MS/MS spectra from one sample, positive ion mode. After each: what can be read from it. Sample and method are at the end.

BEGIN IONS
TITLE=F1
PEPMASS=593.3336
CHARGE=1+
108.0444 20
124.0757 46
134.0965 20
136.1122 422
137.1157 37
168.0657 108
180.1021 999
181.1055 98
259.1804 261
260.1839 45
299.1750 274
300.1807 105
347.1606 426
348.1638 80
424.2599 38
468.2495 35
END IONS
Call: Tentatively Urobilinogen, CCC1=C(C)C(Cc2[nH]c(Cc3[nH]c(CC4NC(=O)C(C)=C4CC)c(C)c3CCC(=O)O)c(CCC(=O)O)c2C)NC1=O (C33H44N4O6, [M+H]+). Likely class: Tetrapyrroles and derivatives. Confidence 0.61. It comes off at 4.4 min.
Candidates for C33H44N4O6 [M+H]+, with the chance of each: Urobilinogen, CCC1=C(C)C(Cc2[nH]c(Cc3[nH]c(CC4NC(=O)C(C)=C4CC)c(C)c3CCC(=O)O)c(CCC(=O)O)c2C)NC1=O, p=0.61; CCC1=C(C)C(Cc2[nH]c(Cc3[nH]c(CC4NC(=O)C(CC)=C4C)c(C)c3CCC(=O)O)c(CCC(=O)O)c2C)NC1=O, p=0.08; something else, p=0.31
Peak assignments: m/z 347.1606 C18H23N2O5+; m/z 299.1750 C18H23N2O2+; m/z 259.1804 C16H23N2O+; m/z 180.1021 C10H14NO2+; m/z 168.0657 C8H10NO3+; m/z 136.1122 C9H14N+; m/z 124.0757 C7H10NO+

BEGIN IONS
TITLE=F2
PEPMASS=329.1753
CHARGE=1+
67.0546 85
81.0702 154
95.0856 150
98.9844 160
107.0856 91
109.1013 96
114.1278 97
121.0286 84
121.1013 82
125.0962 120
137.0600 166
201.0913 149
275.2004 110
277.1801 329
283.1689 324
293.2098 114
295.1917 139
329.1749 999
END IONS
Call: C20H25O4+; most likely C20H24O4 as [M+H]+. No structure assigned. Confidence 0.82. It comes off at 4.4 min.
Candidates for C20H24O4 [M+H]+, with the chance of each: CC1(C(=O)O)CCCC2(C)C3=C(CCC12)C(=O)c1occc1CC3, p=0.09; CC1OC(=O)c2cc3c(cc21)CCC1C(C)(C(=O)O)CCCC31C, p=0.04; something else, p=0.87
Peak assignments: m/z 329.1749 C20H25O4+ (precursor); m/z 283.1689 C19H23O2+ (loss of CH2O2); m/z 201.0913 C13H13O2+ (loss of C7H12O2); m/z 137.0600 C8H9O2+ (loss of C12H16O2); m/z 125.0962 C8H13O+; m/z 121.0286 C7H5O2+; m/z 109.1013 C8H13+; m/z 107.0856 C8H11+; m/z 95.0856 C7H11+; m/z 81.0702 C6H9+; m/z 67.0546 C5H7+

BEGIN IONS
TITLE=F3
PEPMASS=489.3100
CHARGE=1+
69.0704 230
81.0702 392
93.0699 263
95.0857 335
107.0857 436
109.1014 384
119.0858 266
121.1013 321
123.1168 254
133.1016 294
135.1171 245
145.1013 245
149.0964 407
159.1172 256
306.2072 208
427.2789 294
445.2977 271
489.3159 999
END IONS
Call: Small ions: 159.1172 C12H15+, 149.0964 C10H13O+, 145.1013 C11H13+, 135.1171 C10H15+, 123.1168 C9H15+, 119.0858 C9H11+, 109.1014 C8H13+, 107.0857 C8H11+, 95.0857 C7H11+, 93.0699 C7H9+, 81.0702 C6H9+, 69.0704 C5H9+. Formula candidates: C31H41N2O3+ (95% of fragment height). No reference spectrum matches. It comes off at 4.3 min.

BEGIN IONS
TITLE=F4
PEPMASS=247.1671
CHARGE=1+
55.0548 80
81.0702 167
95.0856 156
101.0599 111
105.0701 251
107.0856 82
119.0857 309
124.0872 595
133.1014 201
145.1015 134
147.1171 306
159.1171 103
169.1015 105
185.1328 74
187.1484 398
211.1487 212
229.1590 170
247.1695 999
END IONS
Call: The ion at 124.0872 would be the monomer if this is a proton-bound dimer. Small ions: 107.0856 C8H11+, 95.0856 C7H11+, 81.0702 C6H9+, 55.0548 C4H7+. Formula: undetermined. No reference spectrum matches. It comes off at 4.4 min.

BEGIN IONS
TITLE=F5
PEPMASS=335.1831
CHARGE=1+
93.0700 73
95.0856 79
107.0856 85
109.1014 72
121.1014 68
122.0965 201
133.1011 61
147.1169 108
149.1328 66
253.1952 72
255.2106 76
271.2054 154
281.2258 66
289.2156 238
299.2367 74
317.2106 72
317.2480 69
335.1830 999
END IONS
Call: Small ions: 149.1328 C11H17+, 147.1169 C11H15+, 122.0965 C8H12N+, 109.1014 C8H13+, 107.0856 C8H11+, 95.0856 C7H11+, 93.0700 C7H9+. Formula: undetermined. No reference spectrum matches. It comes off at 4.4 min.

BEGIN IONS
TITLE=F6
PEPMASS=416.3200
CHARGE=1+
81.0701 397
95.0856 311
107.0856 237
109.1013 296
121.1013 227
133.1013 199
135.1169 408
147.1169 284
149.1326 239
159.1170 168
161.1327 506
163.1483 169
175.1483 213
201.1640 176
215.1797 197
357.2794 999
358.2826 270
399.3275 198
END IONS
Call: Small ions: 163.1483 C12H19+, 161.1327 C12H17+, 159.1170 C12H15+, 149.1326 C11H17+, 147.1169 C11H15+, 135.1169 C10H15+, 109.1013 C8H13+, 107.0856 C8H11+, 95.0856 C7H11+, 81.0701 C6H9+. Formula: undetermined. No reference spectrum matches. It comes off at 4.4 min.

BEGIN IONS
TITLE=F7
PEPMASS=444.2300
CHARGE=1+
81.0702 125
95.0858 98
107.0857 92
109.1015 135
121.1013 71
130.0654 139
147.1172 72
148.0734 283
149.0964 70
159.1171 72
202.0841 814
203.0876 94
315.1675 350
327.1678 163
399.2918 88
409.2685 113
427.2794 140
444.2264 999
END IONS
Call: Small ions: 159.1171 C12H15+, 147.1172 C11H15+, 130.0654 C9H8N+, 109.1015 C8H13+, 107.0857 C8H11+, 95.0858 C7H11+, 81.0702 C6H9+. Formula: undetermined. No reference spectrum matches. It comes off at 4.2 min.

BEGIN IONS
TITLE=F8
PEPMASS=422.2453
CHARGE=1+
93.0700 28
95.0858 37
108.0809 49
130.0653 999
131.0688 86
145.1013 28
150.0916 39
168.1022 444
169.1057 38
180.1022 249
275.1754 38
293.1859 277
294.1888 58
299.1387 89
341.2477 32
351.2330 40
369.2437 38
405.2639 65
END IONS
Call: C25H32N3O3+; most likely C25H31N3O3 as [M+H]+. No structure assigned. Confidence 0.88. It comes off at 4.3 min.
Peak assignments: m/z 351.2330 C24H31O2+ (loss of CHN3O); m/z 299.1387 C17H19N2O3+ (loss of C8H13N); m/z 293.1859 C16H25N2O3+ (loss of C9H7N); m/z 180.1022 C10H14NO2+; m/z 168.1022 C9H14NO2+; m/z 130.0653 C9H8N+; m/z 108.0809 C7H10N+

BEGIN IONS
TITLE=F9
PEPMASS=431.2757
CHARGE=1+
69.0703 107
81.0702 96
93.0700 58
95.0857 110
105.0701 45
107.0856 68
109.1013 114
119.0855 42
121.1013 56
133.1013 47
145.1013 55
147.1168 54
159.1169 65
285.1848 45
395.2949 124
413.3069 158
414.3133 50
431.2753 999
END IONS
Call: C24H40NaO5+; most likely C24H40O5 as [M+Na]+. No structure assigned. Likely class: Steroids and steroid derivatives. Confidence 0.81. It comes off at 4.3 min.
Candidates for C24H40O5 [M+Na]+, with the chance of each: cholic acid, CC(CCC(=O)O)C1CCC2C3C(O)CC4CC(O)CCC4(C)C3CC(O)C12C, p=0.21; CC(C(=O)OCCO)C1CCC2C3C(O)CC4CC(O)CCC4(C)C3CCC12C, p=0.05; 3alpha,11beta,12beta-Trihydroxy-5beta-cholan-24-oic Acid, CC(CCC(=O)O)C1CCC2C3CCC4CC(O)CCC4(C)C3C(O)C(O)C12C, p=0.04; 6a,12a-Dihydroxylithocholic acid, CC(CCC(=O)O)C1CCC2C3CC(O)C4CC(O)CCC4(C)C3CC(O)C12C, p=0.04; 1,3,12-Trihydroxycholan-24-oic acid, CC(CCC(=O)O)C1CCC2C3CCC4CC(O)CC(O)C4(C)C3CC(O)C12C, p=0.03; something else, p=0.63
Peak assignments: m/z 431.2753 C24H40NaO5+ (precursor); m/z 159.1169 C12H15+; m/z 147.1168 C11H15+; m/z 145.1013 C11H13+; m/z 119.0855 C9H11+; m/z 109.1013 C8H13+; m/z 107.0856 C8H11+; m/z 105.0701 C8H9+; m/z 95.0857 C7H11+; m/z 93.0700 C7H9+; m/z 81.0702 C6H9+; m/z 69.0703 C5H9+

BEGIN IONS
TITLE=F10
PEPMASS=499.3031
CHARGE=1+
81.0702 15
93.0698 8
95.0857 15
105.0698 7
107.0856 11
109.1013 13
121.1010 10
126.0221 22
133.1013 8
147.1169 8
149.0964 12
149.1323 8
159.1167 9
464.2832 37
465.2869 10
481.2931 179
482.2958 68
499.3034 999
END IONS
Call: C28H44NaO6+; most likely C28H44O6 as [M+Na]+. No structure assigned. Confidence 0.86. It comes off at 4.4 min.
Peak assignments: m/z 499.3034 C28H44NaO6+ (precursor); m/z 481.2931 C28H42NaO5+ (loss of H2O); m/z 159.1167 C12H15+; m/z 149.1323 C11H17+; m/z 149.0964 C10H13O+; m/z 147.1169 C11H15+; m/z 109.1013 C8H13+; m/z 107.0856 C8H11+; m/z 105.0698 C8H9+; m/z 95.0857 C7H11+; m/z 93.0698 C7H9+; m/z 81.0702 C6H9+

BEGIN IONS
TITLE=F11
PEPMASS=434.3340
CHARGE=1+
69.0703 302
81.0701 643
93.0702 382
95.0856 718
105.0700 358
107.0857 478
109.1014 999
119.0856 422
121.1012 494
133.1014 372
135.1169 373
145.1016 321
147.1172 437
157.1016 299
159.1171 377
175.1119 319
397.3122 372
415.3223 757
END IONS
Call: Tentative composition C27H45O4+. The selected precursor is its M+1 isotope peak. Confidence 0.89. It comes off at 4.3 min.

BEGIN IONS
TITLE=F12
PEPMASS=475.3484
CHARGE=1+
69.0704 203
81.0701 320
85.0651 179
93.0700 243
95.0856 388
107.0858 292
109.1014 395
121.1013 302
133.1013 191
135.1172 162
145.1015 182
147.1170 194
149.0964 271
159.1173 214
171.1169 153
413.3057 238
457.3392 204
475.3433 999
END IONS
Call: Losses from the precursor: H2O to 457.3392. Small ions: 171.1169 C13H15+, 159.1173 C12H15+, 147.1170 C11H15+, 145.1015 C11H13+, 135.1172 C10H15+, 109.1014 C8H13+, 107.0858 C8H11+, 95.0856 C7H11+, 93.0700 C7H9+, 85.0651 C5H9O+, 81.0701 C6H9+, 69.0704 C5H9+. Formula candidates: C23H47N4O6+ (95% of fragment height). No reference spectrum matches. It comes off at 4.2 min.

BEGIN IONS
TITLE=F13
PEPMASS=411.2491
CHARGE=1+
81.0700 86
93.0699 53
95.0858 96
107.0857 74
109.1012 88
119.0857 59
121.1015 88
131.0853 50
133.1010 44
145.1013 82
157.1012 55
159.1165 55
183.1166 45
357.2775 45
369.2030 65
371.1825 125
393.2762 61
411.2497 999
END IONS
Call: Tentative composition C24H36NaO4+. Another ion of the same compound would help confirm this. Confidence 0.81. It comes off at 4.3 min.
Peak assignments: m/z 411.2497 C24H36NaO4+ (precursor); m/z 369.2030 C21H30NaO4+ (loss of C3H6); m/z 183.1166 C14H15+; m/z 159.1165 C12H15+; m/z 157.1012 C12H13+; m/z 145.1013 C11H13+; m/z 131.0853 C10H11+; m/z 119.0857 C9H11+; m/z 109.1012 C8H13+; m/z 107.0857 C8H11+; m/z 95.0858 C7H11+; m/z 93.0699 C7H9+; m/z 81.0700 C6H9+

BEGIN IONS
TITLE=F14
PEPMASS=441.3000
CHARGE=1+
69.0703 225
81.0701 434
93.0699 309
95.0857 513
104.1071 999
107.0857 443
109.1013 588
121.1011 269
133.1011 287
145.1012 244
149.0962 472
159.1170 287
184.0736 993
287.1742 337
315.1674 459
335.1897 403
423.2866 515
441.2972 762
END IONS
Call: Small ions: 159.1170 C12H15+, 145.1012 C11H13+, 109.1013 C8H13+, 107.0857 C8H11+, 104.1071 C5H14NO+, 95.0857 C7H11+, 93.0699 C7H9+, 81.0701 C6H9+, 69.0703 C5H9+. Formula: undetermined. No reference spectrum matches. It comes off at 4.4 min.

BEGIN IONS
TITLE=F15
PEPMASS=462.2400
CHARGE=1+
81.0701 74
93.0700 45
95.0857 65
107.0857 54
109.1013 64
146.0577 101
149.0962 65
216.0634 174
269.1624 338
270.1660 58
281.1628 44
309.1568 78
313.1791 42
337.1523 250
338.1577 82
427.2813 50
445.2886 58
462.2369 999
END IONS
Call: Small ions: 109.1013 C8H13+, 107.0857 C8H11+, 95.0857 C7H11+, 93.0700 C7H9+, 81.0701 C6H9+. Formula: undetermined. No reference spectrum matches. It comes off at 4.4 min.

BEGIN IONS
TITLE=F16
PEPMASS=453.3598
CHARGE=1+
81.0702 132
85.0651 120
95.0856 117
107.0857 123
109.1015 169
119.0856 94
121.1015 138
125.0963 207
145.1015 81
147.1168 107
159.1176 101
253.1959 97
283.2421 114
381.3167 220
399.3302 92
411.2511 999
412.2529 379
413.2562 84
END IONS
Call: Composition C27H49O5+; not identified further. It comes off at 4.2 min.

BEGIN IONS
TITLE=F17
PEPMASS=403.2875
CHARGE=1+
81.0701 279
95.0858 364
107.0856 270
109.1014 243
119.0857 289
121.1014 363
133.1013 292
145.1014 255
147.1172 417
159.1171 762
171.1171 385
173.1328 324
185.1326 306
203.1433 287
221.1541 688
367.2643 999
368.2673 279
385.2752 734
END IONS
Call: Small ions: 173.1328 C13H17+, 171.1171 C13H15+, 159.1171 C12H15+, 147.1172 C11H15+, 145.1014 C11H13+, 119.0857 C9H11+, 109.1014 C8H13+, 107.0856 C8H11+, 95.0858 C7H11+, 81.0701 C6H9+. Formula: undetermined. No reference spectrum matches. It comes off at 4.3 min.

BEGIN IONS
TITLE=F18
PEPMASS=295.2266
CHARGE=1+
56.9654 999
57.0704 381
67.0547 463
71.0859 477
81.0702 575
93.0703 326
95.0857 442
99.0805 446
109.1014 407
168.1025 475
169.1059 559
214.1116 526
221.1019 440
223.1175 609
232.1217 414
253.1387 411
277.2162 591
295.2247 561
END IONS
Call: Losses from the precursor: H2O to 277.2162. Small ions: 109.1014 C8H13+, 95.0857 C7H11+, 93.0703 C7H9+, 81.0702 C6H9+, 71.0859 C5H11+, 67.0547 C5H7+, 57.0704 C4H9+. Formula: undetermined. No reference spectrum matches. It comes off at 4.2 min.

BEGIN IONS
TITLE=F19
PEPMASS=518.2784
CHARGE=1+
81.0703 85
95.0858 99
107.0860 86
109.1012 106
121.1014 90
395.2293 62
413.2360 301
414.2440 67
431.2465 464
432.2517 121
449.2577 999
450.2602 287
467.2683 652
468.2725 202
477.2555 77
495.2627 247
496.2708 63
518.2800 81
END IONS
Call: Small ions: 109.1012 C8H13+, 107.0860 C8H11+, 95.0858 C7H11+, 81.0703 C6H9+. Formula candidates: C25H44NO8S+ (85% of fragment height). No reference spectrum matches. It comes off at 4.3 min.

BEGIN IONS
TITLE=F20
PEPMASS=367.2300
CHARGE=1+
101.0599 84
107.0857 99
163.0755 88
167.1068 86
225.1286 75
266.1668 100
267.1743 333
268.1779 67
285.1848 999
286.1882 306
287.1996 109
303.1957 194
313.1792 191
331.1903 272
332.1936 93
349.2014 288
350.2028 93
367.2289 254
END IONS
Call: C20H32NO5+; most likely C20H28O5 as [M+NH4]+. No structure assigned. The selected precursor is its M+1 isotope peak. Confidence 0.80. It comes off at 4.2 min.

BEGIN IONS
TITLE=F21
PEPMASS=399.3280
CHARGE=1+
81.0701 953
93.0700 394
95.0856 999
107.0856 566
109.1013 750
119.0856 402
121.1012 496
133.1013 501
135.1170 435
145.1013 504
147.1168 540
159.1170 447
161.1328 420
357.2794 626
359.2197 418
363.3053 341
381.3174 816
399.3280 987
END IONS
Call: Tentative composition C27H43O2+. Confidence 0.80. It comes off at 4.4 min.
Peak assignments: m/z 399.3280 C27H43O2+ (precursor); m/z 381.3174 C27H41O+ (loss of H2O); m/z 363.3053 C27H39+ (loss of 2 H2O); m/z 357.2794 C24H37O2+ (loss of C3H6); m/z 161.1328 C12H17+; m/z 159.1170 C12H15+; m/z 147.1168 C11H15+; m/z 145.1013 C11H13+; m/z 135.1170 C10H15+; m/z 119.0856 C9H11+; m/z 109.1013 C8H13+; m/z 107.0856 C8H11+; m/z 95.0856 C7H11+; m/z 93.0700 C7H9+; m/z 81.0701 C6H9+

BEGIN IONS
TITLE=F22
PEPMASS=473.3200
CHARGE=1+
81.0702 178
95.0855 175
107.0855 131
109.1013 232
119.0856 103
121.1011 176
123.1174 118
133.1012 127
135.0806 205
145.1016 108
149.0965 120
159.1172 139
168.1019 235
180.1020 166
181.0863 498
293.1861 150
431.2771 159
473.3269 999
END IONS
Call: Small ions: 159.1172 C12H15+, 149.0965 C10H13O+, 145.1016 C11H13+, 123.1174 C9H15+, 119.0856 C9H11+, 109.1013 C8H13+, 107.0855 C8H11+, 95.0855 C7H11+, 81.0702 C6H9+. Formula: undetermined. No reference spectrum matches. It comes off at 4.2 min.

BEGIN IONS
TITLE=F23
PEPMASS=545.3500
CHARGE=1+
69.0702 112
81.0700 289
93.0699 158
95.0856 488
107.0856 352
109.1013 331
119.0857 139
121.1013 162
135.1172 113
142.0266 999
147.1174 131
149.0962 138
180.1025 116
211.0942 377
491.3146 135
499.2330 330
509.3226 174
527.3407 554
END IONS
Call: Losses from the precursor: H2O to 527.3407. Small ions: 147.1174 C11H15+, 135.1172 C10H15+, 119.0857 C9H11+, 109.1013 C8H13+, 107.0856 C8H11+, 95.0856 C7H11+, 93.0699 C7H9+, 81.0700 C6H9+, 69.0702 C5H9+. Formula candidates: C33H45N4O3+ (86% of fragment height). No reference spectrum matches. It comes off at 4.3 min.

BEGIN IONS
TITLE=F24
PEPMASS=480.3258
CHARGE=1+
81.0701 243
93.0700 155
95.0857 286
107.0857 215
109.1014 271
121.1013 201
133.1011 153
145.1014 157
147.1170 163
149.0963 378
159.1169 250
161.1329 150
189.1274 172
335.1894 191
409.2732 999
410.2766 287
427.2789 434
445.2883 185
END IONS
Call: Losses from the precursor: H2O + NH3 to 445.2883. Small ions: 161.1329 C12H17+, 159.1169 C12H15+, 147.1170 C11H15+, 145.1014 C11H13+, 109.1014 C8H13+, 107.0857 C8H11+, 95.0857 C7H11+, 93.0700 C7H9+, 81.0701 C6H9+. Formula: undetermined. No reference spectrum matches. It comes off at 4.3 min.

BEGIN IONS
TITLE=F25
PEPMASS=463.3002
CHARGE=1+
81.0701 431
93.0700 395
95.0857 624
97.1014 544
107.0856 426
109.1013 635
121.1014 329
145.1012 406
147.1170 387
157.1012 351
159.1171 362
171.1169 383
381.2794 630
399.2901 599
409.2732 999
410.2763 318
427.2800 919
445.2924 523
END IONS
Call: Losses from the precursor: 2 H2O to 427.2800. Small ions: 171.1169 C13H15+, 159.1171 C12H15+, 157.1012 C12H13+, 147.1170 C11H15+, 145.1012 C11H13+, 109.1013 C8H13+, 107.0856 C8H11+, 97.1014 C7H13+, 95.0857 C7H11+, 93.0700 C7H9+, 81.0701 C6H9+. Formula: undetermined. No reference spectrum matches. It comes off at 4.3 min.

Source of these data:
Sample origin: Rattus norvegicus
Acquired on: Q Exactive
Material: feces
Project: ONR RatStudy
Accession: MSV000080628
